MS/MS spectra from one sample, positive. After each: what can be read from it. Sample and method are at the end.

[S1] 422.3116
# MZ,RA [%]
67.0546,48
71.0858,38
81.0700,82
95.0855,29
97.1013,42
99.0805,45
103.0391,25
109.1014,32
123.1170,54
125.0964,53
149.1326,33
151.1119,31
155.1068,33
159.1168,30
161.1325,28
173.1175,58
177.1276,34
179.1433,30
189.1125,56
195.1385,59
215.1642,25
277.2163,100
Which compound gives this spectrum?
Likely the lipid MG 18:1;O3 (C21H40O7, [M+NH4]+). It comes off at 3.8 min.
Peak assignments: 67.0546 C5H7+; 71.0858 C5H11+; 81.0700 C6H9+; 95.0855 C7H11+; 97.1013 C7H13+; 99.0805 C6H11O+; 103.0391 C4H7O3+; 109.1014 C8H13+; 123.1170 C9H15+; 125.0964 C8H13O+; 149.1326 C11H17+; 151.1119 C10H15O+; 155.1068 C9H15O2+; 159.1168 C12H15+; 161.1325 C12H17+; 173.1175 C9H17O3+; 177.1276 C12H17O+; 179.1433 C12H19O+; 189.1125 C9H17O4+; 195.1385 C12H19O2+; 215.1642 C12H23O3+; 277.2163 C18H29O2+ loss of C3H15NO5

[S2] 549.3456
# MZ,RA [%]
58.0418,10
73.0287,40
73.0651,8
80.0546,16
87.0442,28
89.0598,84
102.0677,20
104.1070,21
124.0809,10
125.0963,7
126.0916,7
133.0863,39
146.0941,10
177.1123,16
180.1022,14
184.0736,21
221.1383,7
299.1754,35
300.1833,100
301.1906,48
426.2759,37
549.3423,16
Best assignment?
Best ion formula, uncertain: C32H45N4O4+. A better scan would help confirm this. It comes off at 3.8 min.
Peak assignments: 73.0287 C3H5O2+; 73.0651 C4H9O+; 87.0442 C4H7O2+; 104.1070 C5H14NO+; 125.0963 C8H13O+; 126.0916 C7H12NO+; 180.1022 C10H14NO2+; 184.0736 C9H12O4+•; 299.1754 C18H23N2O2+; 300.1833 C18H24N2O2+•; 301.1906 C18H25N2O2+; 426.2759 C25H36N3O3+ loss of C7H9NO; 549.3423 C32H45N4O4+ precursor

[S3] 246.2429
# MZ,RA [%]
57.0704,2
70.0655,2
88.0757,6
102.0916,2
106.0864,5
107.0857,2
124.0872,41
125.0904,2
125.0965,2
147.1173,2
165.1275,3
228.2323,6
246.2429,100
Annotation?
The ion is C14H32NO2+. It comes off at 3.8 min.

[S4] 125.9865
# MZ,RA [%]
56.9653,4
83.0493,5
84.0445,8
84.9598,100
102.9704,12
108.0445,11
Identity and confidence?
Reads as calcium adduct ion (CaC3H4NO2+). It comes off at 3.8 min.

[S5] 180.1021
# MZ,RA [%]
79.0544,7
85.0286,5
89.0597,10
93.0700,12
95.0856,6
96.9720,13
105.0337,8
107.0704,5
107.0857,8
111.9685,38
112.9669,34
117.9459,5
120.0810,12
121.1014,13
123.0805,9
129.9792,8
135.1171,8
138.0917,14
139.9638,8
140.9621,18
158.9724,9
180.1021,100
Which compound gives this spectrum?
Likely formula C10H13NO2 ([M+H]+, ion C10H14NO2+). It comes off at 3.8 min.

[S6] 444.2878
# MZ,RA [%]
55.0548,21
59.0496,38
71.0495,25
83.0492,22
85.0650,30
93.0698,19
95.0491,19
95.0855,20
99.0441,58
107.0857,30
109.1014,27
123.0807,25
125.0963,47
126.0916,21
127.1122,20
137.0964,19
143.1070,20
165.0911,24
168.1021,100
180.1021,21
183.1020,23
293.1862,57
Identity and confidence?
Low-mass fragments fit 143.1070 C8H15O2+, 137.0964 C9H13O+, 127.1122 C8H15O+, 126.0916 C7H12NO+, 125.0963 C8H13O+, 123.0807 C8H11O+, 109.1014 C8H13+, 107.0857 C8H11+, 99.0441 C5H7O2+, 95.0855 C7H11+, 95.0491 C6H7O+, 93.0698 C7H9+, 85.0650 C5H9O+, 83.0492 C5H7O+, 71.0495 C4H7O+, 59.0496 C3H7O+, 55.0548 C4H7+. It comes off at 3.8 min.

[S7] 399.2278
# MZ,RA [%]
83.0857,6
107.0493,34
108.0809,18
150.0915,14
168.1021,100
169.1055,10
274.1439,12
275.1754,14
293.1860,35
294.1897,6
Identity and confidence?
Likely formula C23H30N2O4 ([M+H]+, ion C23H31N2O4+). It comes off at 3.8 min.
Peak assignments: 83.0857 C6H11+; 107.0493 C7H7O+; 108.0809 C7H10N+; 150.0915 C9H12NO+; 168.1021 C9H14NO2+; 274.1439 C16H20NO3+ loss of C7H11NO; 275.1754 C16H23N2O2+ loss of C7H8O2; 293.1860 C16H25N2O3+ loss of C7H6O

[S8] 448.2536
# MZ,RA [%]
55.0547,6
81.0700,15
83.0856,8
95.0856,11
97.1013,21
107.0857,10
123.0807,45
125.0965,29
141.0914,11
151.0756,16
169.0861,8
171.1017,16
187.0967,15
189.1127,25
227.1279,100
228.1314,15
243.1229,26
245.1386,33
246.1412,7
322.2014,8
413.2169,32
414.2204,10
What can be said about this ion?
Best ion formula, uncertain: C21H38NO9+. It comes off at 3.8 min.
Peak assignments: 55.0547 C4H7+; 81.0700 C6H9+; 83.0856 C6H11+; 95.0856 C7H11+; 97.1013 C7H13+; 107.0857 C8H11+; 123.0807 C8H11O+; 125.0965 C8H13O+; 141.0914 C8H13O2+; 151.0756 C9H11O2+; 169.0861 C9H13O3+; 171.1017 C9H15O3+; 187.0967 C9H15O4+; 189.1127 C9H17O4+; 227.1279 C12H19O4+; 243.1229 C12H19O5+; 245.1386 C12H21O5+; 322.2014 C18H28NO4+ loss of C3H10O5; 413.2169 C21H33O8+ loss of H2O + NH3

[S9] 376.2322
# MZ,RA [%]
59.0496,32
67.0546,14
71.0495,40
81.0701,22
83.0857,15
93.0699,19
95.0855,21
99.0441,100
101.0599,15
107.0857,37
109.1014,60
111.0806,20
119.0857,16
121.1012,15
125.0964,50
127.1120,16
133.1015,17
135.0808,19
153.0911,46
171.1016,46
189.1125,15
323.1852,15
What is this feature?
Likely formula C18H30O7 ([M+NH4]+, ion C18H34NO7+). A better scan would help confirm this. It comes off at 3.8 min.
Peak assignments: 59.0496 C3H7O+; 67.0546 C5H7+; 71.0495 C4H7O+; 81.0701 C6H9+; 83.0857 C6H11+; 93.0699 C7H9+; 95.0855 C7H11+; 99.0441 C5H7O2+; 101.0599 C5H9O2+; 107.0857 C8H11+; 109.1014 C8H13+; 111.0806 C7H11O+; 119.0857 C9H11+; 121.1012 C9H13+; 125.0964 C8H13O+; 127.1120 C8H15O+; 133.1015 C10H13+; 135.0808 C9H11O+; 153.0911 C9H13O2+; 171.1016 C9H15O3+; 189.1125 C9H17O4+ loss of C9H17NO3; 323.1852 C18H27O5+ loss of 2 H2O + NH3

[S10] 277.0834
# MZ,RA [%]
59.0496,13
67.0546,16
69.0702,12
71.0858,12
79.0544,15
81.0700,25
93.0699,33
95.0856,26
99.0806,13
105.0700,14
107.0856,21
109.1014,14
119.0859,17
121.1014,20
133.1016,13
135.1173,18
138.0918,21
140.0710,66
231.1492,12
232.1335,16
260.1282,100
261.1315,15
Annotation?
Low-mass fragments fit 140.0710 C7H10NO2+, 135.1173 C10H15+, 133.1016 C10H13+, 121.1014 C9H13+, 119.0859 C9H11+, 109.1014 C8H13+, 107.0856 C8H11+, 105.0700 C8H9+, 99.0806 C6H11O+, 95.0856 C7H11+, 93.0699 C7H9+, 81.0700 C6H9+, 79.0544 C6H7+, 71.0858 C5H11+, 69.0702 C5H9+, 67.0546 C5H7+, 59.0496 C3H7O+. It comes off at 3.8 min.

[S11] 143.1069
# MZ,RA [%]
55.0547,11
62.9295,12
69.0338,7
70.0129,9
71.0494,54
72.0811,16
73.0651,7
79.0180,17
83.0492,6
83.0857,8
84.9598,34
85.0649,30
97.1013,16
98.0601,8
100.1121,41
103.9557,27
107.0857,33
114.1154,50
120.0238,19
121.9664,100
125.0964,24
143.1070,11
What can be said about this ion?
Best ion formula, uncertain: C8H15O2+. Much of the strong signal is not assigned to this ion. It comes off at 3.9 min.

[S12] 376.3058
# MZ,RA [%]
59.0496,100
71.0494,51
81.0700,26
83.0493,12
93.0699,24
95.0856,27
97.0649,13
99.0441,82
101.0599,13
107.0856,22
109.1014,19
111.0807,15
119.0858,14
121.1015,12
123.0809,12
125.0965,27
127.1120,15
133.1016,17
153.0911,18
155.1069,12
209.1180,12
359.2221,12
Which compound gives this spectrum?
Likely formula C20H38O5 ([M+NH4]+, ion C20H42NO5+). It comes off at 3.9 min.
Peak assignments: 59.0496 C3H7O+; 71.0494 C4H7O+; 81.0700 C6H9+; 83.0493 C5H7O+; 93.0699 C7H9+; 95.0856 C7H11+; 97.0649 C6H9O+; 99.0441 C5H7O2+; 101.0599 C5H9O2+; 107.0856 C8H11+; 109.1014 C8H13+; 111.0807 C7H11O+; 119.0858 C9H11+; 121.1015 C9H13+; 123.0809 C8H11O+; 125.0965 C8H13O+; 127.1120 C8H15O+; 133.1016 C10H13+; 153.0911 C9H13O2+; 155.1069 C9H15O2+

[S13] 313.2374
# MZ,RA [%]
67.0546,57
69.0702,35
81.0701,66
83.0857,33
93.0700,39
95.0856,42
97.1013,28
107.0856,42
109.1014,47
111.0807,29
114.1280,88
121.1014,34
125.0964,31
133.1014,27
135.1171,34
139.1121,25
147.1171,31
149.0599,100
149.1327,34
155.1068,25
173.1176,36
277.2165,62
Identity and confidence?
Likely formula C18H32O4 ([M+H]+, ion C18H33O4+). It comes off at 3.9 min.
Peak assignments: 67.0546 C5H7+; 69.0702 C5H9+; 81.0701 C6H9+; 83.0857 C6H11+; 93.0700 C7H9+; 95.0856 C7H11+; 97.1013 C7H13+; 107.0856 C8H11+; 109.1014 C8H13+; 111.0807 C7H11O+; 121.1014 C9H13+ loss of C9H20O4; 125.0964 C8H13O+ loss of C10H20O3; 133.1014 C10H13+ loss of C8H20O4; 135.1171 C10H15+ loss of C8H18O4; 139.1121 C9H15O+ loss of C9H18O3; 147.1171 C11H15+ loss of C7H18O4; 149.0599 C9H9O2+ loss of C9H24O2; 149.1327 C11H17+ loss of C7H16O4; 155.1068 C9H15O2+ loss of C9H18O2; 173.1176 C9H17O3+ loss of C9H16O; 277.2165 C18H29O2+ loss of 2 H2O

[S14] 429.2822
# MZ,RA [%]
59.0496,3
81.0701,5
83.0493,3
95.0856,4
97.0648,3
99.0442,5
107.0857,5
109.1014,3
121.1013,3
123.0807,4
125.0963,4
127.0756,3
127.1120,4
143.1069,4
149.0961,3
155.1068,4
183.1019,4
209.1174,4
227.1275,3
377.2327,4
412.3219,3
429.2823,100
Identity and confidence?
Likely formula C21H42O7 ([M+Na]+, ion C21H42NaO7+). This ion alone may not settle the call. It comes off at 3.9 min.
Peak assignments: 59.0496 C3H7O+; 81.0701 C6H9+; 83.0493 C5H7O+; 95.0856 C7H11+; 97.0648 C6H9O+; 99.0442 C5H7O2+; 107.0857 C8H11+; 109.1014 C8H13+; 121.1013 C9H13+; 123.0807 C8H11O+; 125.0963 C8H13O+; 127.0756 C7H11O2+; 127.1120 C8H15O+; 143.1069 C8H15O2+; 149.0961 C10H13O+; 155.1068 C9H15O2+; 183.1019 C10H15O3+; 209.1174 C12H17O3+; 227.1275 C12H19O4+; 429.2823 C21H42NaO7+ precursor

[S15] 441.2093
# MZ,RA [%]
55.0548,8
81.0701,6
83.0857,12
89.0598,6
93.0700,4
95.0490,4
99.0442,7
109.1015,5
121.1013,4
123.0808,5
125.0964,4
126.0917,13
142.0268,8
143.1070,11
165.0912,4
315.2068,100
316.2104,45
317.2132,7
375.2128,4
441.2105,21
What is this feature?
The ion is C20H34NaO9+. This ion alone may not settle the call. It comes off at 3.9 min.

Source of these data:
Organism: Homo sapiens
Acquired on: Q Exactive
Study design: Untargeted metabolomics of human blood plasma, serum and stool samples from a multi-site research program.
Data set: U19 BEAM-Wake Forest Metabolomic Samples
